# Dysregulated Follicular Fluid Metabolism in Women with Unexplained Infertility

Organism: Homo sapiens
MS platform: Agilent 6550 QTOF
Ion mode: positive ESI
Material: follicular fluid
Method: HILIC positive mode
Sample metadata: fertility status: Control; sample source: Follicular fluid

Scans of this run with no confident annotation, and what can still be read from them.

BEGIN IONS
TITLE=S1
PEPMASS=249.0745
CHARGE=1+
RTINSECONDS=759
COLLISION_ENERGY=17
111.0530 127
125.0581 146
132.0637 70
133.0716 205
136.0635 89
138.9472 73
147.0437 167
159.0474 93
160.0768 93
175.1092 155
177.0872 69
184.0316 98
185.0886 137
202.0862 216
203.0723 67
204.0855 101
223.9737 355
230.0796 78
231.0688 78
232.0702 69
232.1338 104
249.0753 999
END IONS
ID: Not annotated.

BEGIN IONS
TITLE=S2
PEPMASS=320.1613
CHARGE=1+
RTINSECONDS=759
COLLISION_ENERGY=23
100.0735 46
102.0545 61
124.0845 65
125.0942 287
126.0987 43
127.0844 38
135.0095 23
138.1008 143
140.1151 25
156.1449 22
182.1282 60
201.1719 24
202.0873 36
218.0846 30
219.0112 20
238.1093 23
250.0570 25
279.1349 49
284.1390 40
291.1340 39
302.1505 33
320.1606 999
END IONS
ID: Mass differences fit H2O to 302.1505, 2 H2O to 284.1390. Ranked ion formulas (unconfirmed): C13H26N3O4S+ (score 0.75, explains 61%). Top candidate: [M+H]+ of C13H25N3O4S. Assuming C13H26N3O4S+: peaks explained: 279.1349 C11H23N2O4S+, 138.1008 C7H12N3+, 125.0942 C8H13O+, 102.0545 C4H8NO2+.

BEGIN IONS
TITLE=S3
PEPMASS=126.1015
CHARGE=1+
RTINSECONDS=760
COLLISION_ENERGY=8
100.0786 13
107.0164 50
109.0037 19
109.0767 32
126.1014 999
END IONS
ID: Tentative composition C6H12N3+. A better scan would help confirm this.

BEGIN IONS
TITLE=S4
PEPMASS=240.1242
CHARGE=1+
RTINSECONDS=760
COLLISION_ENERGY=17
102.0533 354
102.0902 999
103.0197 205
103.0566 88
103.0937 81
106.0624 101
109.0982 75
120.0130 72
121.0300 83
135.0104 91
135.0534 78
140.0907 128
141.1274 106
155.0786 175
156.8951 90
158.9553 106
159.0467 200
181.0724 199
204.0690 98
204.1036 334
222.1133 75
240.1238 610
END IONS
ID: Mass differences fit 2 H2O to 204.1036. Low-mass fragments fit 102.0902 C5H12NO+.

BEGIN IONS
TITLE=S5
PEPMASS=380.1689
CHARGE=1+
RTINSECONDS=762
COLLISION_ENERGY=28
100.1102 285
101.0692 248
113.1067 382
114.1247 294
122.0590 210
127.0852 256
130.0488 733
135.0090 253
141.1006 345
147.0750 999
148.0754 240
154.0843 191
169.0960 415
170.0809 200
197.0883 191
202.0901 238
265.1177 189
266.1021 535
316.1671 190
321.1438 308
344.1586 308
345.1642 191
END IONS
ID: Low-mass fragments fit 169.0960 C8H13N2O2+, 147.0750 C5H11N2O3+, 130.0488 C5H8NO3+. Ranked ion formulas (unconfirmed): C20H22N5O3+ (score 0.20, explains 65%).

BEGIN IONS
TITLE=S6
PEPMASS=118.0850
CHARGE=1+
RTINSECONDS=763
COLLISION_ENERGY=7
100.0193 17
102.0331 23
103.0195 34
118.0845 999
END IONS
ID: Composition C5H12NO2+; not identified further. A better scan would help confirm this.

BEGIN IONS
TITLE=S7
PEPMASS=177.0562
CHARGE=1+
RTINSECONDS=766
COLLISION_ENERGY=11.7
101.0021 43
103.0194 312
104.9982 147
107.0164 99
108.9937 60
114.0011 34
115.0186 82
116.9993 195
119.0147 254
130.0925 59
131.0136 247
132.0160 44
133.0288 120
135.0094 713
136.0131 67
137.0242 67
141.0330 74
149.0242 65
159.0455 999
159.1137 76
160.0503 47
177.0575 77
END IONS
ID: Reads as aluminium adduct ion (AlC5H12NO4+). Confidence 0.73.

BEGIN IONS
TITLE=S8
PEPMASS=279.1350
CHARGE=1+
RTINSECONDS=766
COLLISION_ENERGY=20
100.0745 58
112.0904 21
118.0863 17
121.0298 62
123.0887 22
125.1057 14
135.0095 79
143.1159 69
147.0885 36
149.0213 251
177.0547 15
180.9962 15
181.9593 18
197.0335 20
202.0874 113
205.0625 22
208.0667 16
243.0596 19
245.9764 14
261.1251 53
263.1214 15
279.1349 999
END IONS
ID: Mass differences fit H2O to 261.1251. Low-mass fragments fit 125.1057 C7H13N2+, 100.0745 C5H10NO+.

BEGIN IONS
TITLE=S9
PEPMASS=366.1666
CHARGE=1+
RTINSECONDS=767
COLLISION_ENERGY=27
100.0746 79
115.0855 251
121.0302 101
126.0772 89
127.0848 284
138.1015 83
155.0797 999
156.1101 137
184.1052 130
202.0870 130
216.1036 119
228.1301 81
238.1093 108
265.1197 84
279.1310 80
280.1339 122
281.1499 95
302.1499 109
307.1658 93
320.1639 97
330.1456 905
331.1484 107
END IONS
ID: Mass differences fit 2 H2O to 330.1456, CH2O2 + H2O to 302.1499. Low-mass fragments fit 155.0797 C7H11N2O2+, 138.1015 C7H12N3+, 115.0855 C5H11N2O+. Ranked ion formulas (unconfirmed): C14H28N3O6S+ (score 0.27, explains 64%).

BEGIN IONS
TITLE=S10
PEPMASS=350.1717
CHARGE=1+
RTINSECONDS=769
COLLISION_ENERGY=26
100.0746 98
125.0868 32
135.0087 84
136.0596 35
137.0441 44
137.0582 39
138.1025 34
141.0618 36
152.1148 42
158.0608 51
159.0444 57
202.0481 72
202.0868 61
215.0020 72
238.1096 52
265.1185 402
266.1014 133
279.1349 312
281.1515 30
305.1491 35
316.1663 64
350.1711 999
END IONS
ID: Low-mass fragments fit 100.0746 C5H10NO+.

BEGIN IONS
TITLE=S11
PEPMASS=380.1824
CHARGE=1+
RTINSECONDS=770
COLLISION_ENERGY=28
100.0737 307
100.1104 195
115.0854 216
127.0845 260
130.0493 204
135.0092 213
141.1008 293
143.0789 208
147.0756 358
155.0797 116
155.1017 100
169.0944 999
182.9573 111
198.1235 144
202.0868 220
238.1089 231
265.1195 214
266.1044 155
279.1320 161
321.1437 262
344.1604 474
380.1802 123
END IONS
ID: Mass differences fit 2 H2O to 344.1604. Low-mass fragments fit 147.0756 C5H11N2O3+, 141.1008 C7H13N2O+, 115.0854 C5H11N2O+.

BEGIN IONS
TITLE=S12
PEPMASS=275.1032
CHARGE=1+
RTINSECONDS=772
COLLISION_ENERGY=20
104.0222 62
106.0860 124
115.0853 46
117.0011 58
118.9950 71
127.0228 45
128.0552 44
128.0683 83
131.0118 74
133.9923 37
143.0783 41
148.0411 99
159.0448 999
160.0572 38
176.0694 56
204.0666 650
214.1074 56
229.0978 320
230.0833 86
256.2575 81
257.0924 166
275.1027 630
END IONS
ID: Mass differences fit H2O to 257.0924, CH2O2 to 229.0978.

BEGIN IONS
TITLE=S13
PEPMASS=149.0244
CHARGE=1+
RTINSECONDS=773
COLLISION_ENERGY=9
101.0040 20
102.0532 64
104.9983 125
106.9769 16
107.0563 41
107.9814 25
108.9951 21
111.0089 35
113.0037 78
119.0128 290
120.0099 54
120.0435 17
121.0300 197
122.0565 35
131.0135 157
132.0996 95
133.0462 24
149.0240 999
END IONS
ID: Mass differences fit H2O to 131.0135, CO to 121.0300, CH2O to 119.0128, 2 H2O to 113.0037.

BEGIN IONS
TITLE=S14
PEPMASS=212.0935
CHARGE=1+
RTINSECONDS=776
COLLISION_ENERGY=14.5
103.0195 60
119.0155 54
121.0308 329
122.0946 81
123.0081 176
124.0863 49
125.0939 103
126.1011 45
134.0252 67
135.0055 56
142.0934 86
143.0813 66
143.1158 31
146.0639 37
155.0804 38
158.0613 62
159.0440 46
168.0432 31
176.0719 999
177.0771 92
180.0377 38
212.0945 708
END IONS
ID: Mass differences fit 2 H2O to 176.0719, C3H9NO2 to 121.0308. Ranked ion formulas (unconfirmed): C7H18NO4S+ (score 0.47, explains 37%).

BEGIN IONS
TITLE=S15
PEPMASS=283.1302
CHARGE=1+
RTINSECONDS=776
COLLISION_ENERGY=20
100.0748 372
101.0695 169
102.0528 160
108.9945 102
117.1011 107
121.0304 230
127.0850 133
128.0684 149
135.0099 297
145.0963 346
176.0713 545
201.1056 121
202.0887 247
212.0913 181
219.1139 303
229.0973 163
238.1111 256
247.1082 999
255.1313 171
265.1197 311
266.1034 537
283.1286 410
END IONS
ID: Mass differences fit NH3 to 266.1034, H2O to 265.1197, 2 H2O to 247.1082, CH2O2 + H2O to 219.1139. Fragments: 266.1034 C10H20NO5S+, 247.1082 C10H19N2O3S+. Likely formula C10H22N2O5S ([M+H]+, ion C10H23N2O5S+). Confidence 0.76.

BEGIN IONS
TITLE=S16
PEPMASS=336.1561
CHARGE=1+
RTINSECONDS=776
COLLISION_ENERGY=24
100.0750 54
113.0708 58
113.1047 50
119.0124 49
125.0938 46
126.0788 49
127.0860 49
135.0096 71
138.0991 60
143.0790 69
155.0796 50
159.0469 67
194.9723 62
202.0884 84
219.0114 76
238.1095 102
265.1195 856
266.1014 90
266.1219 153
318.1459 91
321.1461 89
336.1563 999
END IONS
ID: Mass differences fit H2O to 318.1459. Low-mass fragments fit 127.0860 C6H11N2O+, 100.0750 C5H10NO+. Ranked ion formulas (unconfirmed): C13H26N3O5S+ (score 0.23, explains 52%).

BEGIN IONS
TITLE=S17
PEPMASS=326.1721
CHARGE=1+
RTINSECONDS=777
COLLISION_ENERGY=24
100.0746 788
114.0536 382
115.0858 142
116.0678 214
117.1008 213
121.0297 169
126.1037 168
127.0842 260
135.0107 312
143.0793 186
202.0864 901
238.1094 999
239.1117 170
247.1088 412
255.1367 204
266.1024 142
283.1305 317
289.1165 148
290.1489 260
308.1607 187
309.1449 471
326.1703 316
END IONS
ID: Mass differences fit NH3 to 309.1449, H2O to 308.1607. Low-mass fragments fit 117.1008 C5H13N2O+, 114.0536 C5H8NO2+, 100.0746 C5H10NO+.

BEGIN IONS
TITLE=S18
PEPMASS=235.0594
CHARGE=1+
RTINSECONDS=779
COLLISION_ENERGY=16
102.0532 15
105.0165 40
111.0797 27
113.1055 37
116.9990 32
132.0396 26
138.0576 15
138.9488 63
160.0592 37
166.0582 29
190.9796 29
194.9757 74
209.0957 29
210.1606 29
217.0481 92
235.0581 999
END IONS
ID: Mass differences fit H2O to 217.0481. Low-mass fragments fit 160.0592 C6H10NO4+.

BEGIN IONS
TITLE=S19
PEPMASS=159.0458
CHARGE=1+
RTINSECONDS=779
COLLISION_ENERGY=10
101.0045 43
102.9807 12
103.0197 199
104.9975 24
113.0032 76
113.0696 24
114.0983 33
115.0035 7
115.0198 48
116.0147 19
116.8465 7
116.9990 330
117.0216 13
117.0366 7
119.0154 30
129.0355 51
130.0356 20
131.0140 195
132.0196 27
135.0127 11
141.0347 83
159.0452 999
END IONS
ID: Mass differences fit H2O to 141.0347, C2H4 to 131.0140, C3H6 to 116.9990, C2H6O to 113.0032. Low-mass fragments fit 113.0696 C5H9N2O+.

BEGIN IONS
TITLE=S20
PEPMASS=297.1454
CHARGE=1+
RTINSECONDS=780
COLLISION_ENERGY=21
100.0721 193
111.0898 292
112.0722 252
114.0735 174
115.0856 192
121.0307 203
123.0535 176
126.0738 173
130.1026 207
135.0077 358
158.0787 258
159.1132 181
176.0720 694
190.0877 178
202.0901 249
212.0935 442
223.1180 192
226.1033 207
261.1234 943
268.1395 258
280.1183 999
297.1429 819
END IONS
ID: Mass differences fit NH3 to 280.1183, 2 H2O to 261.1234. Low-mass fragments fit 115.0856 C5H11N2O+.

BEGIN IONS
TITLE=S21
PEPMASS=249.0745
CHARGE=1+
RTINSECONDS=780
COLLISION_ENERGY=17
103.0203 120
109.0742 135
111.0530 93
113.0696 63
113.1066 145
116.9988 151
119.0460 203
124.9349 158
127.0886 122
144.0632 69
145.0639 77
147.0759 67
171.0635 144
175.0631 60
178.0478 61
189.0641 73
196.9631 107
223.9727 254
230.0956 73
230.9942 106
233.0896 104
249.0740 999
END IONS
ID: Low-mass fragments fit 113.1066 C6H13N2+, 113.0696 C5H9N2O+.

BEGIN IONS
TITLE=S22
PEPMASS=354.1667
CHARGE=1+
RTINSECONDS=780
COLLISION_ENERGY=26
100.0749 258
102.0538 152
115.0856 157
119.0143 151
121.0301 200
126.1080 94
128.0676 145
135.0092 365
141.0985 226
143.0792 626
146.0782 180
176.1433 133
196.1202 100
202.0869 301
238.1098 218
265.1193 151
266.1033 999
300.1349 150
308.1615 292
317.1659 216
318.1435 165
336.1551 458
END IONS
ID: Mass differences fit H2O to 336.1551, CH2O2 to 308.1615, 3 H2O to 300.1349. Low-mass fragments fit 115.0856 C5H11N2O+, 102.0538 C4H8NO2+, 100.0749 C5H10NO+.
